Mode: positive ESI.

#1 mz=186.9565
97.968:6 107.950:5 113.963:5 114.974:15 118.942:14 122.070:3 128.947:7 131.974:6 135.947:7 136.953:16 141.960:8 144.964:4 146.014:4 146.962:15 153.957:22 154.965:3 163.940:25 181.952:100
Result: Reads as inorganic or metal-containing ion. Retention 667 s.

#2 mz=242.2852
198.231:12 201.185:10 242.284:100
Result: Ion formula probably C16H36N+. A better scan would help confirm this. Retention 699 s.

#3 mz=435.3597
98.985:100[H4O4P+] 116.994:15 120.013:13 122.026:3 178.051:4
Result: Tentatively Tris(2-ethylhexyl)phosphate, CCCCC(CC)COP(=O)(OCC(CC)CCCC)OCC(CC)CCCC (C24H51O4P, [M+H]+). Class: Organic phosphoric acids and derivatives. Retention 704 s.
Ranked candidates for C24H51O4P [M+H]+: Tris(2-ethylhexyl)phosphate, CCCCC(CC)COP(=O)(OCC(CC)CCCC)OCC(CC)CCCC (58%); none of these (42%)

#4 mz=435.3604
81.067:3 98.985:100[H4O4P+] 99.990:3 116.994:18 121.104:4 122.021:3 132.055:5 144.080:3 160.112:3 160.998:3 161.020:4 178.049:4 227.196:3 310.238:3 398.394:4
Result: Tentatively Tris(2-ethylhexyl)phosphate, CCCCC(CC)COP(=O)(OCC(CC)CCCC)OCC(CC)CCCC (C24H51O4P, [M+H]+). Class: Organic phosphoric acids and derivatives. Retention 704 s.
Ranked candidates for C24H51O4P [M+H]+: Tris(2-ethylhexyl)phosphate, CCCCC(CC)COP(=O)(OCC(CC)CCCC)OCC(CC)CCCC (58%); none of these (42%)

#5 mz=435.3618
85.103:6 98.984:100[H4O4P+] 116.995:8 120.013:24 122.022:3 155.003:3 178.046:3 274.258:3 364.317:3
Result: Tentatively Tris(2-ethylhexyl)phosphate, CCCCC(CC)COP(=O)(OCC(CC)CCCC)OCC(CC)CCCC (C24H51O4P, [M+H]+). Class: Organic phosphoric acids and derivatives. A better scan would help confirm this. Retention 705 s.
Ranked candidates for C24H51O4P [M+H]+: Tris(2-ethylhexyl)phosphate, CCCCC(CC)COP(=O)(OCC(CC)CCCC)OCC(CC)CCCC (54%); none of these (46%)

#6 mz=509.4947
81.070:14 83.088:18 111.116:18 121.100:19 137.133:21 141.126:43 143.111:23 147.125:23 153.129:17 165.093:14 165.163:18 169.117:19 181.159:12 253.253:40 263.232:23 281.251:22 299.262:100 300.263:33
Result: By mass alone: 165.093 C10H13O2+, 153.129 C10H17O+, 147.125 C5H15N4O+, 137.133 C10H17+, 111.116 C8H15+, 81.070 C6H9+. Retention 706 s.

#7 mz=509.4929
93.021:7 97.102:13[C7H13+] 111.119:7 123.117:10[C9H15+] 141.125:10 142.033:13 149.141:7 165.131:9 193.164:8 226.222:7 245.233:19 253.260:18 263.235:12 281.245:13 299.258:100[C18H35O3+] 300.257:11 301.268:9 488.414:7
Result: Ion formula probably C33H65O3+. Retention 707 s.

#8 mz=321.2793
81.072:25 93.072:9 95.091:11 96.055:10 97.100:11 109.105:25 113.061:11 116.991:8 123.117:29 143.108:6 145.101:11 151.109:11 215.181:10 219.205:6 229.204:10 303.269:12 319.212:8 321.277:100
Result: Likely formula C21H36O2 ([M+H]+, ion C21H37O2+). Retention 709 s.

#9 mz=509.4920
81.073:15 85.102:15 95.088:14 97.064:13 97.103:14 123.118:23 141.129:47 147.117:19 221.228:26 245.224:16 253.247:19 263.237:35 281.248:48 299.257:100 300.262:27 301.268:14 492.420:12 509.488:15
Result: Tentative formulas, best first: C33H65O3+, score 0.66. If right, neutral C33H64O3, [M+H]+. Under C33H65O3+: main product ions: 299.257 C18H35O3+, 281.248 C18H33O2+, 263.237 C18H31O+, 221.228 C16H29+, 147.117 C11H15+, 141.129 C9H17O+, 123.118 C9H15+, 97.064 C6H9O+, 85.102 C6H13+. Retention 709 s.

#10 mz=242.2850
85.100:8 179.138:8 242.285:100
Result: Ion formula probably C16H36N+. A better scan would help confirm this. Retention 710 s.

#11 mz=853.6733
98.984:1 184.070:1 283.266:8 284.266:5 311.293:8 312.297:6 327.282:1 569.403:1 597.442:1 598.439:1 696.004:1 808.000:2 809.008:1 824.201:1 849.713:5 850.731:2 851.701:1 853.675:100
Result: Ion formula probably C48H94NaO10+. This ion alone may not settle the call. Retention 713 s.

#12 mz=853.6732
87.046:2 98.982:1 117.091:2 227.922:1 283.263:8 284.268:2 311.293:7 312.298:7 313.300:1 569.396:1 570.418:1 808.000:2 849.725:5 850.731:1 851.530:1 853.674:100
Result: Ion formula probably C48H94NaO10+. This ion alone may not settle the call. Retention 716 s.

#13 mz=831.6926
283.264:100[C18H35O2+] 284.267:19 311.295:92[C20H39O2+] 312.299:19
Result: Ion formula probably C48H95O10+. This ion alone may not settle the call. Retention 718 s.

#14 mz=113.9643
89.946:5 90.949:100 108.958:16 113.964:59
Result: Likely iron adduct ion: FeC2H4NO+. A better scan would help confirm this. Retention 761 s.

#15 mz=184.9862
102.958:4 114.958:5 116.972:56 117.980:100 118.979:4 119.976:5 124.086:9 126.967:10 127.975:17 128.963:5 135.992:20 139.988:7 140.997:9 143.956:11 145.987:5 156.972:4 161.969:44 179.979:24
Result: Reads as inorganic or metal-containing ion. Retention 764 s.

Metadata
Organism or sample type: Homo sapiens
Acquired on: maXis
Preparation in this study: Fecal extracts analysed by untargeted LC-MS/MS on a Bruker maXis qTOF mass spectrometer.
Method: maXis qTOF LC-MS/MS
Plant types per week: fewer than 5
Material: feces
Title: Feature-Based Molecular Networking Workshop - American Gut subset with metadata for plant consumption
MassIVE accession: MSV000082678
